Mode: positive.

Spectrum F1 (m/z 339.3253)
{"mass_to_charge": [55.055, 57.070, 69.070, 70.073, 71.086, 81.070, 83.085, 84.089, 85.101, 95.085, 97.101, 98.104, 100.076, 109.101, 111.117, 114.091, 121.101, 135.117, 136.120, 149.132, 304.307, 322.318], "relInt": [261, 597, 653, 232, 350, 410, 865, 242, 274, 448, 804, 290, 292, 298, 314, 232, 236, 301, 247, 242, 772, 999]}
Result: The ion is C22H43O2+. Retention 630 s.
Peaks: 55.055 C4H7+ | 57.070 C4H9+ | 69.070 C5H9+ | 71.086 C5H11+ | 81.070 C6H9+ | 83.085 C6H11+ | 85.101 C6H13+ | 95.085 C7H11+ | 97.101 C7H13+ | 109.101 C8H13+ | 111.117 C8H15+ | 121.101 C9H13+ | 135.117 C10H15+ | 149.132 C11H17+ loss of C11H26O2

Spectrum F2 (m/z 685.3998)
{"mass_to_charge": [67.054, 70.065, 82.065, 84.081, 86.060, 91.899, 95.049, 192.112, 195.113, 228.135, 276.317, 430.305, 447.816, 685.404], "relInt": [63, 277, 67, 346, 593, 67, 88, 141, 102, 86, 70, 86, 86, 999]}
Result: Low-mass fragments fit 95.049 C6H7O+, 86.060 C4H8NO+, 84.081 C5H10N+, 82.065 C5H8N+, 70.065 C4H8N+, 67.054 C5H7+. Commonly read as 84.081 (lysine or pipecolate immonium), 70.065 (proline immonium), though other structures fit. Formula candidates: C33H57N4O11+ (83% of fragment height). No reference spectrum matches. Retention 253 s.

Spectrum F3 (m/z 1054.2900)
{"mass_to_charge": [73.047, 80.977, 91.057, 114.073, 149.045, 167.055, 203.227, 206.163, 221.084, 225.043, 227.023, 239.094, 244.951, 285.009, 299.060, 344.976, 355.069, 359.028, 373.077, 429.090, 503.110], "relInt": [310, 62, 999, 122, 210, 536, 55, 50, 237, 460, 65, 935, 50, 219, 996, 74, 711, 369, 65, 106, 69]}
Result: Reads as siloxane background ion. Retention 650 s.

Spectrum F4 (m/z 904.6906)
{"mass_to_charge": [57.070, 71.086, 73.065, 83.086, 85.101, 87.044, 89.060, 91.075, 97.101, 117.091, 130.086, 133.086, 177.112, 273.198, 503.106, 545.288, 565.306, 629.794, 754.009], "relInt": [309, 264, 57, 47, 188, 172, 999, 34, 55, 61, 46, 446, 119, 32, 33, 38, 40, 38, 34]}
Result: [M+NH4]+ of C46H94O15; a weak lead is CCCCCCCCCCCCCCCCCCOCCOCCOCCOCCOCCOCCOCCOCCOCCOCCOCCOCCOCCOCCO or something close to it. Retention 653 s.
Peaks: 57.070 C4H9+ | 71.086 C5H11+ | 73.065 C4H9O+ | 83.086 C6H11+ | 85.101 C6H13+ | 87.044 C4H7O2+ | 89.060 C4H9O2+ | 97.101 C7H13+ | 117.091 C6H13O2+ | 133.086 C6H13O3+ | 177.112 C8H17O4+
Chance of each structure for C46H94O15 [M+NH4]+: CCCCCCCCCCCCCCCCCCOCCOCCOCCOCCOCCOCCOCCOCCOCCOCCOCCOCCOCCOCCO 0.63 | other 0.37

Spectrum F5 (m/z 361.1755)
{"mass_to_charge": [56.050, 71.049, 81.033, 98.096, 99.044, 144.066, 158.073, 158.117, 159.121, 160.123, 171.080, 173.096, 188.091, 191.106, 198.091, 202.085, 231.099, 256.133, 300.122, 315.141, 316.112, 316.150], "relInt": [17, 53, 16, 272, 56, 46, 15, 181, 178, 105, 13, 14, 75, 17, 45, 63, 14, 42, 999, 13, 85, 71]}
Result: Low-mass fragments fit 158.117 C8H16NO2+, 99.044 C5H7O2+, 98.096 C6H12N+, 71.049 C4H7O+. Formula candidates: C19H25N2O5+ (75% of fragment height). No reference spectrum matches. Retention 231 s.

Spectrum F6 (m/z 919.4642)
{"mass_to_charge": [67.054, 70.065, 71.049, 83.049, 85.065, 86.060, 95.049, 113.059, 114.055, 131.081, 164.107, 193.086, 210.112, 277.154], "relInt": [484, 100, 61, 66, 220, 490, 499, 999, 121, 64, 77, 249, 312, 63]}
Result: Low-mass fragments fit 164.107 C10H14NO+, 131.081 C5H11N2O2+, 114.055 C5H8NO2+, 113.059 C6H9O2+, 95.049 C6H7O+, 86.060 C4H8NO+, 85.065 C5H9O+, 83.049 C5H7O+, 71.049 C4H7O+, 70.065 C4H8N+, 67.054 C5H7+. No confident formula. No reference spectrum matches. Retention 272 s.

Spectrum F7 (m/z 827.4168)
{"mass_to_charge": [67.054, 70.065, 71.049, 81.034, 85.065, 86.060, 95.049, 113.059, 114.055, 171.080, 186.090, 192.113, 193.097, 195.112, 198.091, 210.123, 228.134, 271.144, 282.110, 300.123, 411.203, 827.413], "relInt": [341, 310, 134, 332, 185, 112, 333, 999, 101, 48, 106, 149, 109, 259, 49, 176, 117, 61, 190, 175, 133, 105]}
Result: Low-mass fragments fit 114.055 C5H8NO2+, 113.059 C6H9O2+, 95.049 C6H7O+, 86.060 C4H8NO+, 85.065 C5H9O+, 81.034 C5H5O+, 71.049 C4H7O+, 70.065 C4H8N+, 67.054 C5H7+. Commonly read as 70.065 (proline immonium), though other structures fit. No confident formula. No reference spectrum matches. Retention 264 s.

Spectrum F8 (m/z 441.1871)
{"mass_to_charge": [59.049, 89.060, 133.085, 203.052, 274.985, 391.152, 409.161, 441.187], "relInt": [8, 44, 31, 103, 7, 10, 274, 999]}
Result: Best ion formula, uncertain: C23H30NaO7+. Retention 277 s.
Peaks: 89.060 C4H9O2+ | 133.085 C6H13O3+ | 203.052 C6H12NaO6+ | 409.161 C22H26NaO6+ loss of CH4O | 441.187 C23H30NaO7+ precursor

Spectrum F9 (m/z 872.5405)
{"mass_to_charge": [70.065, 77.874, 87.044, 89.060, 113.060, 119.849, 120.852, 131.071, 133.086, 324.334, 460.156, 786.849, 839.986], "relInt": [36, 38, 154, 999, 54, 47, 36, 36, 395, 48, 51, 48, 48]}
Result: [M+NH4]+ of C38H78O20, probably OCCOCCOCCOCCOCCOCCOCCOCCOCCOCCOCCOCCOCCOCCOCCOCCOCCOCCOCCO. Likely class: Organooxygen compounds. Retention 251 s.
Peaks: 87.044 C4H7O2+ | 89.060 C4H9O2+ (piece *CCOCCO) | 113.060 C6H9O2+ | 133.086 C6H13O3+ (piece *CCOCCOCCO)
Chance of each structure for C38H78O20 [M+NH4]+: OCCOCCOCCOCCOCCOCCOCCOCCOCCOCCOCCOCCOCCOCCOCCOCCOCCOCCOCCO 0.71 | other 0.29

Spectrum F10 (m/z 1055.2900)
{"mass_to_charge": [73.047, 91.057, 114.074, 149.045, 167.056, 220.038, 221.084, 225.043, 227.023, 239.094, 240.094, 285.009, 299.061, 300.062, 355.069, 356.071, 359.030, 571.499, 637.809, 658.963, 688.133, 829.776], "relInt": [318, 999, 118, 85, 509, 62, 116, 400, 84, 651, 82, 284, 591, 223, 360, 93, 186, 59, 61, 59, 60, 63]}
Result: Reads as siloxane background ion. Retention 654 s.

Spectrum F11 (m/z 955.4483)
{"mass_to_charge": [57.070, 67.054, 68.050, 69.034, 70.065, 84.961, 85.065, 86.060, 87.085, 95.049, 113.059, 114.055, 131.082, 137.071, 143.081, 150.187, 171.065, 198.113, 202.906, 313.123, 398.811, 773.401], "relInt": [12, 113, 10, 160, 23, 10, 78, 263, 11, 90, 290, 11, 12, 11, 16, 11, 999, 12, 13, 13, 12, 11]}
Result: Low-mass fragments fit 171.065 C8H11O4+, 113.059 C6H9O2+, 95.049 C6H7O+, 86.060 C4H8NO+, 85.065 C5H9O+, 69.034 C4H5O+, 67.054 C5H7+. No confident formula. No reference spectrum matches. Retention 248 s.

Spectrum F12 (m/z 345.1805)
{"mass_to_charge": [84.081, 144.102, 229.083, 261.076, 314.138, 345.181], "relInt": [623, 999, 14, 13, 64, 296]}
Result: C19H25N2O4+; most likely C19H24N2O4 as [M+H]+. No structure assigned. Retention 228 s.
Peaks: 84.081 C5H10N+ | 144.102 C7H14NO2+ | 314.138 C18H20NO4+ loss of CH5N | 345.181 C19H25N2O4+ precursor

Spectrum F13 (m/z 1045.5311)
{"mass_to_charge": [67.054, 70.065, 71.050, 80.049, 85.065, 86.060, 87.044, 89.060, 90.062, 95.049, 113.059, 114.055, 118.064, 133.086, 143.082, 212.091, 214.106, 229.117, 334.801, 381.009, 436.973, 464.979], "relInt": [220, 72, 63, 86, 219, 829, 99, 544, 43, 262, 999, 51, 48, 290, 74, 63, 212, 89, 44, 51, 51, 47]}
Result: Low-mass fragments fit 133.086 C6H13O3+, 114.055 C5H8NO2+, 113.059 C6H9O2+, 95.049 C6H7O+, 89.060 C4H9O2+, 87.044 C4H7O2+, 86.060 C4H8NO+, 85.065 C5H9O+, 80.049 C5H6N+, 70.065 C4H8N+, 67.054 C5H7+. Commonly read as 133.086 (polyethylene glycol unit), 89.060 (polyethylene glycol unit), though other structures fit. No confident formula. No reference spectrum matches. Retention 379 s.

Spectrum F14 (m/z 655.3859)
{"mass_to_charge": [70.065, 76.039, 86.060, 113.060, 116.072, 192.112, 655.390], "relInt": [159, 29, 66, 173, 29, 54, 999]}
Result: Low-mass fragments fit 113.060 C6H9O2+, 86.060 C4H8NO+, 76.039 C2H6NO2+, 70.065 C4H8N+. Commonly read as 70.065 (proline immonium), though other structures fit. No confident formula. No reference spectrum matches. Retention 265 s.

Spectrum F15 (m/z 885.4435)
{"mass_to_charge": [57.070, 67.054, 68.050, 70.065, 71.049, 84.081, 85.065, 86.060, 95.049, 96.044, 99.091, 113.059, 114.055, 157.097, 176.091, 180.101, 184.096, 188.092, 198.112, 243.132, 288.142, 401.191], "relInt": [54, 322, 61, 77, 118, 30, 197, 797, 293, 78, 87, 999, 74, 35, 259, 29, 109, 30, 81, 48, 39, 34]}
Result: Low-mass fragments fit 114.055 C5H8NO2+, 113.059 C6H9O2+, 99.091 C5H11N2+, 96.044 C5H6NO+, 95.049 C6H7O+, 86.060 C4H8NO+, 85.065 C5H9O+, 71.049 C4H7O+, 70.065 C4H8N+, 68.050 C4H6N+, 67.054 C5H7+, 57.070 C4H9+. No confident formula. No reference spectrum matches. Retention 235 s.

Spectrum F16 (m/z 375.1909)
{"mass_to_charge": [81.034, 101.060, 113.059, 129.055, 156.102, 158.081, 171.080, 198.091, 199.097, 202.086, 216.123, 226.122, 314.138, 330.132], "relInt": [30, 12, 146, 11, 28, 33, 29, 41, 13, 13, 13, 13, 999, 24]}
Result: Formula candidates: C20H27N2O5+ (96% of fragment height). Top candidate: [M+H]+ of C20H26N2O5. Under C20H27N2O5+: fragment formulas: 314.138 C18H20NO4+, 198.091 C13H12NO+, 113.059 C6H9O2+. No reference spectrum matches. Retention 248 s.

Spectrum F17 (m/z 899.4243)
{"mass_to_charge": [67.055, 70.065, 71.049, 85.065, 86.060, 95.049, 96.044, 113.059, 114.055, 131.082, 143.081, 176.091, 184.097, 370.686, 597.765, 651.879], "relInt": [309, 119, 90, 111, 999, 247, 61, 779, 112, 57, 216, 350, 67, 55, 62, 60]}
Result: Low-mass fragments fit 143.081 C6H11N2O2+, 114.055 C5H8NO2+, 113.059 C6H9O2+, 96.044 C5H6NO+, 95.049 C6H7O+, 86.060 C4H8NO+, 85.065 C5H9O+, 71.049 C4H7O+, 70.065 C4H8N+, 67.055 C5H7+. No confident formula. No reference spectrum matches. Retention 238 s.

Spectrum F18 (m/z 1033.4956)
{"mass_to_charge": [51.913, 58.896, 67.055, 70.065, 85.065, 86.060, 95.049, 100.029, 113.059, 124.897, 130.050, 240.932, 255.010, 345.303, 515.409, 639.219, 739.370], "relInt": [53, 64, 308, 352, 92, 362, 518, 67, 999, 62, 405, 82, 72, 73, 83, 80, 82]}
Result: Low-mass fragments fit 130.050 C5H8NO3+, 113.059 C6H9O2+, 95.049 C6H7O+, 86.060 C4H8NO+, 85.065 C5H9O+, 70.065 C4H8N+, 67.055 C5H7+. Commonly read as 70.065 (proline immonium), though other structures fit. No confident formula. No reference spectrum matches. Retention 251 s.

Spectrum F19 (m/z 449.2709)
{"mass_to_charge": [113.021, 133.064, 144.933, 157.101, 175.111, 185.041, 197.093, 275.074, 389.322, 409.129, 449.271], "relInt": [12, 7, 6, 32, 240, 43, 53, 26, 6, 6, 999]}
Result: C20H42NaO9+; most likely C20H42O9 as [M+Na]+. No structure assigned. Likely class: Organooxygen compounds. Another ion of the same compound would help confirm this. Retention 247 s.
Peaks: 113.021 C3H6NaO3+ | 157.101 C12H13+ | 175.111 C12H15O+ | 449.271 C20H42NaO9+ precursor

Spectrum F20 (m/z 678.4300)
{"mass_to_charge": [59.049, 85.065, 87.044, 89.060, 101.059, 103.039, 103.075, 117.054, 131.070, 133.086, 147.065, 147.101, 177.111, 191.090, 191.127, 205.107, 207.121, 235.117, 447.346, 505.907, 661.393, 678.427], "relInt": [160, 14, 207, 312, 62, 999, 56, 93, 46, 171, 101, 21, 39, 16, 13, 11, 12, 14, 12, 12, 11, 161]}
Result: Low-mass fragments fit 147.065 C6H11O4+, 133.086 C6H13O3+, 117.054 C5H9O3+, 103.075 C5H11O2+, 103.039 C4H7O3+, 101.059 C5H9O2+, 89.060 C4H9O2+, 87.044 C4H7O2+, 59.049 C3H7O+. Commonly read as 133.086 (polyethylene glycol unit), 89.060 (polyethylene glycol unit), though other structures fit. Formula candidates: C36H60N3O9+ (98% of fragment height). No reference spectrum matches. Retention 291 s.

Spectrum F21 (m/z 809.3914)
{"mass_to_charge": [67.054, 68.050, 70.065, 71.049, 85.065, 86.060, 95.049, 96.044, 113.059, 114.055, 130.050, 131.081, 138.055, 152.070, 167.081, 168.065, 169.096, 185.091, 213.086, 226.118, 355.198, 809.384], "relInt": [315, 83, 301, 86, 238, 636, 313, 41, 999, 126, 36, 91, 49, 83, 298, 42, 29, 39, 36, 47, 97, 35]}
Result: Low-mass fragments fit 167.081 C8H11N2O2+, 152.070 C8H10NO2+, 131.081 C5H11N2O2+, 114.055 C5H8NO2+, 113.059 C6H9O2+, 95.049 C6H7O+, 86.060 C4H8NO+, 85.065 C5H9O+, 71.049 C4H7O+, 70.065 C4H8N+, 68.050 C4H6N+, 67.054 C5H7+. Commonly read as 70.065 (proline immonium), though other structures fit. No confident formula. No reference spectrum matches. Retention 231 s.

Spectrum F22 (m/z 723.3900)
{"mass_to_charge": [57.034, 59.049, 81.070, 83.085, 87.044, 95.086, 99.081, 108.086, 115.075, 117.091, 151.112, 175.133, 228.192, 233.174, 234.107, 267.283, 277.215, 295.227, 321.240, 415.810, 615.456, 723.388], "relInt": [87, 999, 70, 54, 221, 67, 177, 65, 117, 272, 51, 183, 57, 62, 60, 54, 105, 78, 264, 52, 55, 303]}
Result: Low-mass fragments fit 117.091 C6H13O2+, 115.075 C6H11O2+, 99.081 C6H11O+, 95.086 C7H11+, 87.044 C4H7O2+, 83.085 C6H11+, 81.070 C6H9+, 59.049 C3H7O+. Formula candidates: C36H60NaO13+ (75% of fragment height). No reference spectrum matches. Retention 645 s.

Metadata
Listed for the study as a whole: Phaeomoniella chlamydospora, Phaeoacremonium aleophilum, Eutypa lata
Mass spectrometer: Q Exactive
Material: fungal culture extract
Dataset: Fungal Siderophores
Tags: Wine, Fungus, Siderophore
